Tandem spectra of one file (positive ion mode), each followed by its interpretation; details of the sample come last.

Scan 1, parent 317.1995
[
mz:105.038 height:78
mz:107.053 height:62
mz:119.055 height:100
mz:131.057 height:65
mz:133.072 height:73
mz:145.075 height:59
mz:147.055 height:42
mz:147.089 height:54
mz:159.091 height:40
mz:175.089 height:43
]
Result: Small ions: 159.091 C10H11N2+. RT = 119 s

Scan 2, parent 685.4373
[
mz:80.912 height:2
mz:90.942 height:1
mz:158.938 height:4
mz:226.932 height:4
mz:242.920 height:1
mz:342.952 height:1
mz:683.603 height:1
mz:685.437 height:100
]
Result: Tentative composition C42H63NaO4P+. This ion alone may not settle the call. RT = 657 s

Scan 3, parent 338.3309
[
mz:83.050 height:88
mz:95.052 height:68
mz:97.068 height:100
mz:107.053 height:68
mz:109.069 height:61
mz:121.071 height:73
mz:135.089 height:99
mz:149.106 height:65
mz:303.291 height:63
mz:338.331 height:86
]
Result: No confident match or formula. RT = 522 s

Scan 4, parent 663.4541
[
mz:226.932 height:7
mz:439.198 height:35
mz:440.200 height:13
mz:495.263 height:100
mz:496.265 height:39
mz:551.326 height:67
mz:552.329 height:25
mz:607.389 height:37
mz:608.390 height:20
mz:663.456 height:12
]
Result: Composition C42H64O4P+; not identified further. This scan alone may not settle the call. RT = 662 s

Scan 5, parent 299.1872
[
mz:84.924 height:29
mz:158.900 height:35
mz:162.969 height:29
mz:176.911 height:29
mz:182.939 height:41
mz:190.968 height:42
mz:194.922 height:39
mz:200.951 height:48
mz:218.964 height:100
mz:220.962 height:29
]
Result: Likely inorganic or metal-containing ion. (p = 0.80). RT = 13 s

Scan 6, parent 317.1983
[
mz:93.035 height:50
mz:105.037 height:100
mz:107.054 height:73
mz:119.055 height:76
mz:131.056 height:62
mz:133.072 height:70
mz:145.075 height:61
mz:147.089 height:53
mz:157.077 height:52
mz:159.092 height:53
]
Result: Small ions: 159.092 C10H11N2+, 157.077 C10H9N2+. RT = 196 s

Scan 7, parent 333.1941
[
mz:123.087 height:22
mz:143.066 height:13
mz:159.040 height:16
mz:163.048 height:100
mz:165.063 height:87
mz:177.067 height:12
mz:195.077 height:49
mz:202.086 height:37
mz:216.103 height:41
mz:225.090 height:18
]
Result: Unknown. RT = 32 s

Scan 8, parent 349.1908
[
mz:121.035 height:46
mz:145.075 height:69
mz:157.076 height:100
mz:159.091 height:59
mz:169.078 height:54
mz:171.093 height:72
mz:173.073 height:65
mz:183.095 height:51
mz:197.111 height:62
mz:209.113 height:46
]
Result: Small ions: 159.091 C10H11N2+, 157.076 C10H9N2+. RT = 149 s

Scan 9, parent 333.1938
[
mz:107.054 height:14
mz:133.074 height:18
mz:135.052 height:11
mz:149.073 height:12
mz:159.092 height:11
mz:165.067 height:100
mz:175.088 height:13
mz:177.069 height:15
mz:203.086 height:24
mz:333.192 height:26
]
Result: Small ions: 159.092 C10H11N2+. RT = 281 s

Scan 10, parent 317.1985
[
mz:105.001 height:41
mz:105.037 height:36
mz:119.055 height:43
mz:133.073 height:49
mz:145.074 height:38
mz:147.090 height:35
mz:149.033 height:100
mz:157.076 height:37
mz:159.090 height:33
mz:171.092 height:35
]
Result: Small ions: 157.076 C10H9N2+. RT = 278 s

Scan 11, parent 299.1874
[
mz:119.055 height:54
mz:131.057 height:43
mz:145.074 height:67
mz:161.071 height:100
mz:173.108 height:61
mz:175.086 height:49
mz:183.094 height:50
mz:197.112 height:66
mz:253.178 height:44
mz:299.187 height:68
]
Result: No annotation. RT = 291 s

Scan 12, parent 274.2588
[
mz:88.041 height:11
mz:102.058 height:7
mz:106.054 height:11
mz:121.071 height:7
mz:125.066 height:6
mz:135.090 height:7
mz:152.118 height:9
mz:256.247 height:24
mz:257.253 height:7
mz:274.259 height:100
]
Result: Neutral losses: H2O to 256.247. RT = 224 s

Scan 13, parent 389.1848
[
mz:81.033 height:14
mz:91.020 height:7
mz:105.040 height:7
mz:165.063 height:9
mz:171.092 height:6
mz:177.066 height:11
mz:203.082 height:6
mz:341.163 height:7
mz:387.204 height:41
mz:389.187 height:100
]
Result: Small ions: 171.092 C11H11N2+, 81.033 C5H5O+. RT = 253 s

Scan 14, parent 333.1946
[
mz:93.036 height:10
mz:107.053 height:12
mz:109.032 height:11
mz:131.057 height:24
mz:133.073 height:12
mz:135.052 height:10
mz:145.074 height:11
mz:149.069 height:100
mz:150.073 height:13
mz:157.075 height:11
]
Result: Small ions: 157.075 C10H9N2+. RT = 172 s

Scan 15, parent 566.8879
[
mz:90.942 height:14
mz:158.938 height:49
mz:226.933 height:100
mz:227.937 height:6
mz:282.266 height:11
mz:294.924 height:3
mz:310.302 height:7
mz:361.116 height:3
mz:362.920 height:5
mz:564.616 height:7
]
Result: Likely inorganic or metal-containing ion. (p = 0.80). RT = 683 s

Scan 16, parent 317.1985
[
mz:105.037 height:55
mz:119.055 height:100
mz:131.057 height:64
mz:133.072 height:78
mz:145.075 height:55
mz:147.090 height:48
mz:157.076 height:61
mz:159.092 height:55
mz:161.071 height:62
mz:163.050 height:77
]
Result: Small ions: 159.092 C10H11N2+, 157.076 C10H9N2+. RT = 228 s

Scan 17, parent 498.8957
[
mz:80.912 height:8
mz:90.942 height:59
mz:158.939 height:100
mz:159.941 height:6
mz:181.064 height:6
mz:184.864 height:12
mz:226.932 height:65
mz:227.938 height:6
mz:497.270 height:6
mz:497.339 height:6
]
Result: Likely inorganic or metal-containing ion. (p = 0.80). RT = 655 s

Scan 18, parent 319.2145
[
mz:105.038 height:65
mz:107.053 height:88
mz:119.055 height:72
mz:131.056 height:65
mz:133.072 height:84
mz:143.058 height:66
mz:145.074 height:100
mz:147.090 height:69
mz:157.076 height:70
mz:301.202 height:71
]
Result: Small ions: 157.076 C10H9N2+. RT = 283 s

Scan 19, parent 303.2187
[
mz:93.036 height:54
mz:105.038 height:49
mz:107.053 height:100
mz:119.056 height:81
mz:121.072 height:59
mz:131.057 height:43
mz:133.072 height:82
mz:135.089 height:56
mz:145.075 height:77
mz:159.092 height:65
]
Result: Small ions: 159.092 C10H11N2+. RT = 334 s

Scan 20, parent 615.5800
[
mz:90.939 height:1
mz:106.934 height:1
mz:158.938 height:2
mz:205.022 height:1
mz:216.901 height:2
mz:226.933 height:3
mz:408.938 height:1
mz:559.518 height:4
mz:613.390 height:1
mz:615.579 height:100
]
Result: Likely inorganic or metal-containing ion. (p = 0.65). RT = 669 s

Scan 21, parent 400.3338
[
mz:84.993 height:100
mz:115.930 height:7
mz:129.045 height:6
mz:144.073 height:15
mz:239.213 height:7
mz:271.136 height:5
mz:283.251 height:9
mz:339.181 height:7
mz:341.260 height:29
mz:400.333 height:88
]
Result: Neutral losses: C3H9N to 341.260. Small ions: 129.045 C8H5N2+. RT = 352 s

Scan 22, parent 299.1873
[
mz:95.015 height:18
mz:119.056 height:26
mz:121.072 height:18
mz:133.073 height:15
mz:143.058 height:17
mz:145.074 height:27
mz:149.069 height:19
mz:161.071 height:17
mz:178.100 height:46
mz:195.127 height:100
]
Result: No confident match or formula. RT = 162 s

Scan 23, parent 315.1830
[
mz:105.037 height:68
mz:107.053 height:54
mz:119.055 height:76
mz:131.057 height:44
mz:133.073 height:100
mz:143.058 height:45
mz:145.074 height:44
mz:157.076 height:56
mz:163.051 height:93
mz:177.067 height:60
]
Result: Small ions: 157.076 C10H9N2+. RT = 226 s

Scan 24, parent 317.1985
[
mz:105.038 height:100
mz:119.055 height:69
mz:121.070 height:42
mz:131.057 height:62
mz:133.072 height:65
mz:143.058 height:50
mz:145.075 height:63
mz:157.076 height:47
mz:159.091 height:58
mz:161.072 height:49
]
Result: Small ions: 159.091 C10H11N2+, 157.076 C10H9N2+. RT = 79 s

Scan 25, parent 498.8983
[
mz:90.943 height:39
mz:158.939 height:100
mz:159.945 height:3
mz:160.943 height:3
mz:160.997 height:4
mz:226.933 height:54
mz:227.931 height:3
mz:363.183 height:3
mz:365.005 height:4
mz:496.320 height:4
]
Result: Likely inorganic or metal-containing ion. (p = 0.80). RT = 679 s

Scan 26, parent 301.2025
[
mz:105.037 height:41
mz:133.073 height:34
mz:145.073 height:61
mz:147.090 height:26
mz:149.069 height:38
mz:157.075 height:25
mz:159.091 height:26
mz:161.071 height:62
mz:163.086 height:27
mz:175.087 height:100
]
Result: Not annotated. RT = 262 s

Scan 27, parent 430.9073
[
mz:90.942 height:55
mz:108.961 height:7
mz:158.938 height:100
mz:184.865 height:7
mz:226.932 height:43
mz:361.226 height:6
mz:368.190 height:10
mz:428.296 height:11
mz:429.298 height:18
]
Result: Likely inorganic or metal-containing ion. (p = 0.80). RT = 647 s

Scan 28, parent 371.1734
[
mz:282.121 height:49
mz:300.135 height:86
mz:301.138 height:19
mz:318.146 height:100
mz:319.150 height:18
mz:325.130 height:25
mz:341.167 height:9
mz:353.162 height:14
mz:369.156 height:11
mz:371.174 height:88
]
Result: Neutral losses: H2O to 353.162, C2H6O to 325.130. RT = 154 s

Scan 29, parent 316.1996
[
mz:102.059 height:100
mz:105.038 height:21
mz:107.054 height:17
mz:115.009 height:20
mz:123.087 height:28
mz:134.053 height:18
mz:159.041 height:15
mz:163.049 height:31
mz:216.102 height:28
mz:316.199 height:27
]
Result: Unknown. RT = 23 s

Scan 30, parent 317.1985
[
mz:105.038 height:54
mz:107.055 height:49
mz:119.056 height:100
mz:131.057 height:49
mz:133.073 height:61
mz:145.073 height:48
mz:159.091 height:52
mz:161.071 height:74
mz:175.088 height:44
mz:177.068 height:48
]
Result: Small ions: 159.091 C10H11N2+. RT = 45 s

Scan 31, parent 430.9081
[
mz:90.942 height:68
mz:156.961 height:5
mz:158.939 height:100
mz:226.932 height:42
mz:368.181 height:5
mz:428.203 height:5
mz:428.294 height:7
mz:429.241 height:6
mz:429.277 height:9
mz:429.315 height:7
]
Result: Likely inorganic or metal-containing ion. (p = 0.80). RT = 685 s

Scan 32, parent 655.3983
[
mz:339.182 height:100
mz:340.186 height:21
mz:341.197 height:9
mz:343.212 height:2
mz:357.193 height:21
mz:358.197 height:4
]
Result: Composition C40H56NaO6+; not identified further. RT = 291 s

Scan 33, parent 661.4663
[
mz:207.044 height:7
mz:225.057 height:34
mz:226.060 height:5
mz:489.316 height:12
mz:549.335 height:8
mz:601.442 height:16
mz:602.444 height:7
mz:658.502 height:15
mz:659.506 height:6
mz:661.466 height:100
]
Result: Tentative composition C37H66NaO8+. This scan alone may not settle the call. RT = 613 s

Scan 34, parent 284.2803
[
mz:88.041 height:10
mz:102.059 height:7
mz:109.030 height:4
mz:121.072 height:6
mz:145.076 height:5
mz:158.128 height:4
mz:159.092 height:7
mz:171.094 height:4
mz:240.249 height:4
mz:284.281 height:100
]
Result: No confident match or formula. RT = 474 s

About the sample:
MS platform: maXis
Run type: blank
Method: C18 reverse phase, ESI positive, maXis
Title: Sarcophyton coral samples from Palau
